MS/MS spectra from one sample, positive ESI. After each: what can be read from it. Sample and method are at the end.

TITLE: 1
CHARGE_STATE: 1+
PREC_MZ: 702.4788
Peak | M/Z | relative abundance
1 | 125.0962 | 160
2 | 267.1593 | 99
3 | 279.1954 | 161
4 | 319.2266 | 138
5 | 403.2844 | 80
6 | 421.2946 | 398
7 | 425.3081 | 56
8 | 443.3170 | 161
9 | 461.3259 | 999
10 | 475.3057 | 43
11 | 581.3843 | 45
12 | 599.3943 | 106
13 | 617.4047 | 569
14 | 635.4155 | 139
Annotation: Composition C37H68NO11+; not identified further. Class: Fatty Acyls. (p = 1.00). Retention 10.9 min.
Fragment ions: m/z 635.4155 C36H59O9+; m/z 617.4047 C36H57O8+; m/z 599.3943 C36H55O7+; m/z 421.2946 C25H41O5+; m/z 319.2266 C20H31O3+; m/z 279.1954 C17H27O3+; m/z 267.1593 C15H23O4+; m/z 125.0962 C8H13O+

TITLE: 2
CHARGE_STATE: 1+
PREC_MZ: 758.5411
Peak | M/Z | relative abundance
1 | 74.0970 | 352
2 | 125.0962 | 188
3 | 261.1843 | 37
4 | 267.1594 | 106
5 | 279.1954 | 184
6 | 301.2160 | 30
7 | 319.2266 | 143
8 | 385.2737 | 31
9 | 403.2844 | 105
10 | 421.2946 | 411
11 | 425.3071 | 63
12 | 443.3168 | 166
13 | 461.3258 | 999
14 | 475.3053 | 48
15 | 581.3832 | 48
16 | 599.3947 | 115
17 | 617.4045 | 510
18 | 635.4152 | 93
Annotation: Composition C41H76NO11+; not identified further. This scan alone may not settle the call. Much of the strong signal is not assigned to this ion. Retention 10.9 min.

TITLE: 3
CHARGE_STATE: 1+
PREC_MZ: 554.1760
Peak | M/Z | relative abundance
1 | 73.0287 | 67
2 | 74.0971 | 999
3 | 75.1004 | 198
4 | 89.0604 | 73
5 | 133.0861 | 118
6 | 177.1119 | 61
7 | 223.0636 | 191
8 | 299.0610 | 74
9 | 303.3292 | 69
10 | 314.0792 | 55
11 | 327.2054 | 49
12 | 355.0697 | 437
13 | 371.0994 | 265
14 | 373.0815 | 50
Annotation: Reads as siloxane background ion. (p = 0.95). Retention 10.9 min.

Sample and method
MS platform: Q Exactive HF
Preparation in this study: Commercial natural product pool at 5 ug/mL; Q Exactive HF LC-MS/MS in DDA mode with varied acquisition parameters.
Method: DDA, NCE 20
Material: commercial natural products pool
Dose: 5 ug/mL
Data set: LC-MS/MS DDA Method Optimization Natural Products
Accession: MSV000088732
